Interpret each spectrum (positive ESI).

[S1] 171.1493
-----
55.0548[44] (C4H7+),
67.0545[5] (C5H7+),
69.0701[13] (C5H9+),
72.0447[53] (C3H6NO+ loss of C6H13N),
72.0810[4] (C4H10N+ loss of C5H9NO),
79.0542[9] (C6H7+ loss of C3H12N2O),
81.0697[8] (C6H9+ loss of C3H10N2O),
83.0857[32] (C6H11+ loss of C3H8N2O),
88.9526[47],
89.0710[88] (C3H9N2O+ loss of C6H10),
89.9396[13],
93.0697[4] (C7H9+ loss of C2H10N2O),
95.0854[3],
97.0073[3],
97.1013[29] (C7H13+ loss of C2H6N2O),
100.1121[77] (C6H14N+ loss of C3H5NO),
106.9633[18],
107.0853[13] (C8H11+ loss of CH8N2O),
107.9500[12],
113.1075[17] (C6H13N2+ loss of C3H6O),
125.0958[12] (C8H13O+ loss of CH6N2),
125.9610[15],
130.0606[5],
130.9665[31],
142.1467[40],
148.0181[4],
148.9772[75],
171.1487[100] (C9H19N2O+ precursor)
-----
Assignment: Likely formula C9H18N2O ([M+H]+, ion C9H19N2O+). Elutes at 176 s.
Structure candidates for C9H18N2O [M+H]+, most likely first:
3-Cyclohexyl-1,1-dimethylurea, CN(C)C(=O)NC1CCCCC1 (32%)
1-Cyclohexyl-3-ethylurea, CCNC(=O)NC1CCCCC1 (4%)
other (64%)

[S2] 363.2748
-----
57.0705[90] (C4H9+),
67.0547[35] (C5H7+),
69.0704[34] (C5H9+),
71.0859[27] (C5H11+),
81.0702[70] (C6H9+),
83.0859[33] (C6H11+),
91.0544[33] (C7H7+),
95.0856[65] (C7H11+),
97.0650[36] (C6H9O+),
105.0701[32] (C8H9+),
107.0856[51] (C8H11+),
109.1015[42] (C8H13+),
118.0863[50],
119.0857[35] (C9H11+),
121.1014[39] (C9H13+),
123.1172[22] (C9H15+),
127.1120[42] (C8H15O+),
133.1014[63] (C10H13+),
135.1169[30] (C10H15+),
141.1273[32] (C9H17O+),
147.1173[38] (C11H15+),
149.0239[28],
149.0964[25] (C10H13O+),
169.1591[24] (C11H21O+),
245.2267[50] (C18H29+),
273.2224[28] (C19H29O+ loss of H10O5),
291.2316[100] (C19H31O2+ loss of H8O4),
309.2417[43] (C19H33O3+ loss of 3 H2O)
-----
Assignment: Best ion formula, uncertain: C19H39O6+. This scan alone may not settle the call. Elutes at 180 s.

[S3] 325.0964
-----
55.0550[12] (C4H7+),
57.0342[12] (C3H5O+),
67.0549[26] (C5H7+),
69.0706[24] (C5H9+),
71.0859[55] (C5H11+),
79.0548[24] (C6H7+),
81.0701[43] (C6H9+),
83.0860[12] (C6H11+),
92.0497[12] (C6H6N+),
93.0704[38] (C7H9+),
95.0858[46] (C7H11+),
99.0806[61] (C6H11O+),
107.0861[14] (C8H11+),
108.0446[24] (C6H6NO+),
109.1019[33] (C8H13+),
119.0857[20] (C9H11+),
121.1019[26] (C9H13+),
123.1172[11] (C9H15+),
135.1174[33] (C10H15+),
142.0619[14] (C5H8N3O2+),
145.1019[10] (C11H13+),
156.0110[71] (C6H6NO2S+),
170.0925[58] (C7H12N3O2+),
215.1805[29],
233.1905[26],
289.1808[12],
297.0649[10] (C11H13N4O4S+ loss of C2H4),
325.0964[100] (C13H17N4O4S+ precursor)
-----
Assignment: Likely formula C13H16N4O4S ([M+H]+, ion C13H17N4O4S+). This scan alone may not settle the call. Elutes at 176 s.

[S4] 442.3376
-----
57.0340[10] (C3H5O+),
59.0497[100] (C3H7O+),
60.0531[1],
87.0441[2],
89.0598[4],
99.0806[3],
101.0961[2],
115.0755[6] (C6H11O2+),
117.0912[39] (C6H13O2+),
118.0942[2],
133.0647[2],
133.0860[3],
175.1331[15] (C9H19O3+),
233.1750[5] (C12H25O4+),
291.2157[1],
425.3109[3]
-----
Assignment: Likely PPG (7), CC(O)COC(C)COC(C)COC(C)COC(C)COC(C)COC(C)CO (C21H44O8, [M+NH4]+). Likely class: Organooxygen compounds. Elutes at 181 s.
Structure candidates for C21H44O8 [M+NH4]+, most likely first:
PPG (7), CC(O)COC(C)COC(C)COC(C)COC(C)COC(C)COC(C)CO (86%)
CC(O)COCC(C)OCC(C)OCC(C)OCC(C)OCC(C)OCC(C)O (3%)
other (11%)

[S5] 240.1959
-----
71.0496[7] (C4H7O+),
73.0286[30] (C3H5O2+),
81.0701[32] (C6H9+),
89.0598[100],
93.0698[10] (C7H9+),
95.0857[27] (C7H11+),
97.0651[10] (C6H9O+),
107.0855[9] (C8H11+),
111.0805[7] (C7H11O+),
121.1014[30] (C9H13+),
123.0804[44] (C8H11O+),
124.0476[7],
133.0862[29],
133.1016[8],
135.1170[7] (C10H15+),
138.0501[10],
139.0749[9] (C8H11O2+),
139.1117[7] (C9H15O+),
143.1261[13],
145.1016[9] (C11H13+ loss of C3H13NO2),
163.1127[7] (C11H15O+ loss of C3H11NO),
177.1140[6],
181.1230[8] (C11H17O2+ loss of C3H9N),
194.1895[6] (C13H24N+ loss of CH2O2),
195.1233[43],
222.0928[8],
223.1700[8] (C14H23O2+ loss of NH3),
240.1958[8] (C14H26NO2+ precursor)
-----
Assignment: Likely formula C14H22O2 ([M+NH4]+, ion C14H26NO2+). Elutes at 174 s.

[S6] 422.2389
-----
59.0496[6] (C3H7O+),
69.0339[100] (C4H5O+),
70.0371[2],
74.0968[2],
87.0442[24] (C4H7O2+),
101.0598[18] (C5H9O2+),
105.0546[2],
119.0705[22] (C5H11O3+),
125.0961[2],
155.0704[42] (C8H11O3+),
156.0738[1],
173.0812[19] (C8H13O4+),
187.0968[6] (C9H15O4+),
191.0917[5] (C8H15O5+),
205.1074[25] (C9H17O5+),
241.1069[3],
259.1176[12] (C12H19O6+),
273.1339[2],
291.1436[16] (C13H23O7+),
377.1797[2],
387.2365[1],
422.2379[7] (C19H36NO9+ precursor)
-----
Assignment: Best ion formula, uncertain: C19H36NO9+. Elutes at 184 s.

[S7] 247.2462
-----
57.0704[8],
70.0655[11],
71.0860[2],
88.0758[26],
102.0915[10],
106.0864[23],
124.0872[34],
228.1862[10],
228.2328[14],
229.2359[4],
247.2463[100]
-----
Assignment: Best ion formula, uncertain: C14H32NO2+. The selected precursor is its M+1 isotope peak. Elutes at 181 s.

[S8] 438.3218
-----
62.0605[1],
81.0701[1],
83.0860[1],
84.0810[1],
85.0651[1],
89.0599[1],
102.0917[1],
107.0853[1],
109.1014[1],
123.1170[1],
125.0958[1],
149.1342[1],
184.1698[1],
184.9510[1],
195.1383[7] (C12H19O2+),
204.9625[1],
214.1796[1],
228.1298[1],
298.2010[29] (C16H28NO4+),
299.2053[1],
338.2329[63] (C19H32NO4+),
339.2370[4],
352.2102[1],
402.2246[1],
438.3221[100] (C25H44NO5+ precursor)
-----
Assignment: Best ion formula, uncertain: C25H44NO5+. This scan alone may not settle the call. Elutes at 182 s.

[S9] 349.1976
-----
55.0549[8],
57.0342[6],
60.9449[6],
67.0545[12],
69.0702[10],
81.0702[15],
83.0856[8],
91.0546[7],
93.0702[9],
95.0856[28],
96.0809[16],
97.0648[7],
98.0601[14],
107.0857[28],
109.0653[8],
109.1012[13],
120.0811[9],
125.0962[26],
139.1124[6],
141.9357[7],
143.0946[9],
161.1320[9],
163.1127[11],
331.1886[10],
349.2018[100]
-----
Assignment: Losses from the precursor: H2O to 331.1886. Low-mass fragments fit 163.1127 C11H15O+, 161.1320 C12H17+, 139.1124 C9H15O+, 120.0811 C8H10N+, 109.1012 C8H13+, 109.0653 C7H9O+, 107.0857 C8H11+, 96.0809 C6H10N+, 95.0856 C7H11+, 93.0702 C7H9+, 91.0546 C7H7+, 83.0856 C6H11+, 81.0702 C6H9+, 69.0702 C5H9+, 67.0545 C5H7+, 57.0342 C3H5O+, 55.0549 C4H7+. Ranked ion formulas (unconfirmed): C15H29N2O7+ (score 0.47, explains 100%). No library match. Elutes at 182 s.

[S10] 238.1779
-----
54.0191[5],
69.0703[5] (C5H9+),
79.0545[6] (C6H7+),
81.0702[9] (C6H9+),
87.0442[13] (C4H7O2+),
89.0599[52],
93.0697[8] (C7H9+),
95.0859[10] (C7H11+),
119.0857[8] (C9H11+),
123.0426[6] (C5H8NaO2+),
123.0806[9] (C8H11O+),
131.0326[5],
133.0863[14],
135.0808[8],
138.0497[52],
142.1228[100] (C8H16NO+ loss of C4H9NaO),
143.1262[7],
149.0594[8],
159.1176[7],
177.1273[6],
179.1076[7]
-----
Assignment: Likely formula C12H25NO2 ([M+Na]+, ion C12H25NNaO2+). Another ion of the same compound would help confirm this. Elutes at 172 s.

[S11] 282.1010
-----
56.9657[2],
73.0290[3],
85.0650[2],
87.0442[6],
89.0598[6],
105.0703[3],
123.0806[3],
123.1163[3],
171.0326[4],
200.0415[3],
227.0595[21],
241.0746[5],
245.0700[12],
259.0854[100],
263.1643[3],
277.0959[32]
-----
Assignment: Low-mass fragments fit 89.0598 C4H9O2+, 87.0442 C4H7O2+. No formula scored well. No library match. Elutes at 176 s.

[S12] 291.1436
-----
57.0339[6] (C3H5O+),
59.0496[31] (C3H7O+),
69.0339[100] (C4H5O+),
70.0374[1],
81.0704[2],
87.0442[47] (C4H7O2+),
95.0859[1],
99.0805[1],
101.0599[53] (C5H9O2+),
105.0550[1],
119.0705[35] (C5H11O3+),
121.0286[2],
121.1017[1],
133.1012[1],
145.1013[1],
155.0704[12] (C8H11O3+),
157.1229[1],
168.0454[4],
173.0818[5] (C8H13O4+),
187.0966[2],
205.1075[2],
234.0916[2],
245.0811[1],
262.0876[4],
263.0898[2],
272.0720[1],
273.0757[2],
273.1860[2]
-----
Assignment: [M+H]+ of C13H22O7; best candidate, uncertain: COC(=O)CC(C)OC(=O)CC(C)OC(=O)CC(C)O. Elutes at 185 s.
Structure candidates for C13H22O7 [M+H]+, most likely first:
COC(=O)CC(C)OC(=O)CC(C)OC(=O)CC(C)O (54%)
3-[3-(4-hydroxybutanoyloxy)pentanoyloxy]butanoic acid, CCC(CC(=O)OC(C)CC(=O)O)OC(=O)CCCO (4%)
other (42%)

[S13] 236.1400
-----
57.0705[3],
81.0703[2],
85.0651[1],
96.0212[10] (C2H7ClNO+),
111.0441[1],
123.1168[9] (C9H15+),
136.0525[83] (C5H11ClNO+),
142.1228[100] (C8H16NO+ loss of C3H7ClO),
143.1263[3],
159.1168[1],
180.0788[7] (C7H15ClNO2+ loss of C4H8),
213.9240[1],
236.1416[80] (C11H23ClNO2+ precursor)
-----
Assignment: Best ion formula, uncertain: C11H23ClNO2+. This scan alone may not settle the call. Elutes at 174 s.
Structure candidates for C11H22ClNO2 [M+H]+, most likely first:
CC1(C)CC(O)CC(C)(C)N1OCCCl (in silico) (10%)
other (90%)

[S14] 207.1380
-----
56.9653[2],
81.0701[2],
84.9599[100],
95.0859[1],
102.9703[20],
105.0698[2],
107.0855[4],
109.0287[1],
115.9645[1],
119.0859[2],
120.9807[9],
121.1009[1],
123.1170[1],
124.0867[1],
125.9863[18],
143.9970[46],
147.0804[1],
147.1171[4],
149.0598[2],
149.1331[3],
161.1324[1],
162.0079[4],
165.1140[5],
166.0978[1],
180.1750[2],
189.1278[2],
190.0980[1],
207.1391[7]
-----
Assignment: Ion formula C13H19O2+; adduct and structure open. This scan alone may not settle the call. Some main peaks are unassigned, so the spectrum may be mixed. Elutes at 180 s.

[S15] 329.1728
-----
69.0704[7] (C5H9+),
73.0286[7] (C3H5O2+),
81.0701[8] (C6H9+),
89.0597[12],
92.9241[5],
93.0698[8] (C7H9+),
95.0854[8] (C7H11+),
97.1011[8] (C7H13+),
107.0857[8] (C8H11+),
109.0652[6] (C7H9O+),
119.1558[5],
121.1012[9] (C9H13+),
123.0417[8] (C5H8NaO2+),
123.0805[8] (C8H11O+),
123.1167[11] (C9H15+),
133.0859[8],
178.7886[6],
181.0835[6] (C8H14NaO3+),
223.1310[7] (C11H20NaO3+),
318.8958[7],
329.1714[100] (C18H26NaO4+ precursor)
-----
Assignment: Likely formula C18H26O4 ([M+Na]+, ion C18H26NaO4+). This scan alone may not settle the call. Elutes at 171 s.

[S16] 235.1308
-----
56.9652[6],
57.0705[4] (C4H9+),
81.0701[6] (C6H9+),
84.9600[7],
93.0700[7] (C7H9+),
95.0492[15] (C6H7O+),
95.0859[5] (C7H11+),
102.0914[7],
107.0856[7] (C8H11+),
109.0651[5] (C7H9O+),
109.1012[19] (C8H13+),
119.0859[6] (C9H11+),
123.0443[42] (C7H7O2+),
133.0646[4] (C9H9O+),
133.1009[6] (C10H13+),
145.0407[4],
147.0801[7] (C10H11O+ loss of C2H9NaO2),
154.0467[19],
157.1018[5] (C12H13+ loss of H7NaO3),
161.1327[8] (C12H17+ loss of H3NaO3),
163.0516[26],
179.1068[7] (C11H15O2+ loss of CH5NaO),
189.0427[4],
189.1277[7],
191.1022[6],
193.9317[5],
209.0487[4],
235.1309[100] (C12H20NaO3+ precursor)
-----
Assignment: Best ion formula, uncertain: C12H20NaO3+. The call may need more than this one scan. Elutes at 170 s.
Structure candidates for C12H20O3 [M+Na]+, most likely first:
Dihydrojasmonic Acid, CCCCCC1C(=O)CCC1CC(=O)O (18%)
other (82%)

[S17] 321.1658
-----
67.0547[2],
69.0339[3],
81.0699[5] (C6H9+),
83.0494[88] (C5H7O+),
86.0602[10] (C4H8NO+),
87.0440[3],
93.0700[3],
95.0857[4],
97.0649[2],
100.0521[3],
107.0857[60] (C8H11+),
109.0651[4],
109.1015[2],
115.0392[27] (C5H7O3+),
121.1009[3],
122.0808[2],
123.1169[8] (C9H15+),
125.0963[100] (C8H13O+),
126.0997[5],
127.0756[10] (C7H11O2+),
128.0708[4],
133.0500[3],
137.0594[2],
141.0912[60] (C8H13O2+),
142.0990[2],
172.0976[10] (C8H14NO3+),
245.7445[2],
321.1674[17] (C13H25N2O7+ precursor)
-----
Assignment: Likely formula C13H21NO7 ([M+NH4]+, ion C13H25N2O7+). Another ion of the same compound would help confirm this. Elutes at 183 s.

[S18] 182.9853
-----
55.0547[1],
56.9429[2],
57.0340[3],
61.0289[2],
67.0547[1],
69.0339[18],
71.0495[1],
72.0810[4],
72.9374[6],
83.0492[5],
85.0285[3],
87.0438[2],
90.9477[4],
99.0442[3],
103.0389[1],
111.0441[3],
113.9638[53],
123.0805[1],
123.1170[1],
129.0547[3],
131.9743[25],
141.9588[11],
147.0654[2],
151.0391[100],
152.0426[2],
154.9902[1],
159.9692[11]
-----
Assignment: Reads as inorganic or metal-containing ion. Elutes at 172 s.

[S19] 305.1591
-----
55.0548[18] (C4H7+),
59.0496[43] (C3H7O+),
69.0339[80] (C4H5O+),
73.0652[7] (C4H9O+),
81.0701[1],
83.0494[57] (C5H7O+),
87.0442[41] (C4H7O2+),
95.0857[1],
101.0598[100] (C5H9O2+),
102.0633[3],
105.0549[7] (C4H9O3+),
109.1011[1],
115.0755[33] (C6H11O2+),
119.0704[41] (C5H11O3+),
121.1016[1],
133.0861[4] (C6H13O3+),
151.0755[1],
155.0709[5] (C8H11O3+),
169.0864[4] (C9H13O3+),
173.0807[1],
187.0972[3],
201.1114[1],
240.9140[1]
-----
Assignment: Likely formula C14H24O7 ([M+H]+, ion C14H25O7+). Elutes at 177 s.

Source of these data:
Source given for the study: environmental samples
MS platform: Q Exactive
Preparation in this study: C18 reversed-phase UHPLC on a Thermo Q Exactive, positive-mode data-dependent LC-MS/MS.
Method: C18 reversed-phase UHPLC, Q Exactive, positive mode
Study: EMP 500 Metabolomics
MassIVE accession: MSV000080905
